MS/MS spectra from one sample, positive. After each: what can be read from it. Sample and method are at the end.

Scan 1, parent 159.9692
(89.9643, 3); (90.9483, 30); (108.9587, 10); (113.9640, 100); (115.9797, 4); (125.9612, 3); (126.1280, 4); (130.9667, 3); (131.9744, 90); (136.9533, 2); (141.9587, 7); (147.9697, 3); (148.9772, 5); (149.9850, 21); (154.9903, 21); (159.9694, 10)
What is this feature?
Likely inorganic or metal-containing ion. Estimated probability 0.80. tR 13.2 min.

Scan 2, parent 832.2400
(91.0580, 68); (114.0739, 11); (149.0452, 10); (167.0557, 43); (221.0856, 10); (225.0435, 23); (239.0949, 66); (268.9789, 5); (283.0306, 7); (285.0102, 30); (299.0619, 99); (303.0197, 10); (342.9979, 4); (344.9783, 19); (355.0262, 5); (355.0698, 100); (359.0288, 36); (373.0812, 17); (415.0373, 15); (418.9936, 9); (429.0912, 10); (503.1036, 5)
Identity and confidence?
Likely siloxane background ion. Estimated probability 0.95. tR 13.1 min.

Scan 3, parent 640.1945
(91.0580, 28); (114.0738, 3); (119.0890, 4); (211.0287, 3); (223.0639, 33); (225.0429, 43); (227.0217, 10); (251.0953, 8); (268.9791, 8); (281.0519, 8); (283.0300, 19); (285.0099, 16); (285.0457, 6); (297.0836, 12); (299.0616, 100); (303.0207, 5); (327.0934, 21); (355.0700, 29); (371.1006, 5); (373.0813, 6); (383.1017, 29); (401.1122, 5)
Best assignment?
Likely siloxane background ion. Estimated probability 0.95. tR 10.9 min.

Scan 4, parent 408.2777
(85.0653, 5) = C5H9O+; (87.0448, 5) = C4H7O2+; (88.9694, 5) = C2HO2S+; (99.0812, 4) = C6H11O+; (103.0398, 6) = C4H7O3+; (116.8730, 4); (130.0391, 3); (148.9905, 56) = C4H5O4S+; (163.0968, 10) = C7H15O4+; (167.0011, 100) = C4H7O5S+; (191.0913, 4) = C8H15O5+; (195.1207, 4) = C12H19S+; (209.1022, 5); (251.0472, 8); (279.1254, 8); (338.3363, 4); (372.0776, 4); (379.7761, 4); (408.2743, 5) = C20H42NO5S+ precursor
Which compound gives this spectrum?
Tentative composition C20H42NO5S+. Another ion of the same compound would help confirm this. Estimated probability 0.72. tR 11.0 min.

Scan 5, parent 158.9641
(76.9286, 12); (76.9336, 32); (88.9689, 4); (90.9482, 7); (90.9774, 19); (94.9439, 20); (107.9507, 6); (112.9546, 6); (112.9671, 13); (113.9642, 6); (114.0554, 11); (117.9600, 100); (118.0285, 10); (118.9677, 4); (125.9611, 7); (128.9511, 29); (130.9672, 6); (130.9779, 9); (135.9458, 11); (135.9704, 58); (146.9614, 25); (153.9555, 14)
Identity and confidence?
Likely inorganic or metal-containing ion. Estimated probability 0.80. tR 13.1 min.

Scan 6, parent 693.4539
(91.0005, 3); (161.0332, 3); (211.0946, 12) = C9H16NaO4+; (227.1282, 6) = C12H19O4+; (277.0955, 3); (437.2136, 5); (505.3504, 15) = C28H50NaO6+; (544.4509, 3) = C35H60O4+•; (681.3757, 4); (693.4554, 100) = C37H66NaO10+ precursor
Which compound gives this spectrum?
Tentative composition C37H66NaO10+. tR 11.7 min.

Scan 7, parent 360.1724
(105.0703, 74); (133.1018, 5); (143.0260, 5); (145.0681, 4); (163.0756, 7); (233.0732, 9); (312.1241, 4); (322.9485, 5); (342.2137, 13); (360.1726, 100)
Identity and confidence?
Formula candidates: C20H27NO3P+ (65% of fragment height); C21H27ClNO2+ (65% of fragment height). If right, neutral C20H26NO3P, [M+H]+. Under C20H27NO3P+: fragments: 133.1018 C10H13+, 105.0703 C8H9+. tR 11.2 min.

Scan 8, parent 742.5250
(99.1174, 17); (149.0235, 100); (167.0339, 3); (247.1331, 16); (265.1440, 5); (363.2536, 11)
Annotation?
Formula candidates: C44H72NO8+ (84% of fragment height); C37H77NO11P+ (84% of fragment height). If right, neutral C44H71NO8, [M+H]+. Under C44H72NO8+: main product ions: 363.2536 C22H35O4+, 265.1440 C15H21O4+, 247.1331 C15H19O3+, 149.0235 C8H5O3+, 99.1174 C7H15+. tR 11.4 min.

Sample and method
Source given for the study: environmental samples
MS platform: Q Exactive
Setting: surface seawater, pier
Material: seawater dissolved organic matter
Method: acidic mobile phase
Project: 2D-DOM I
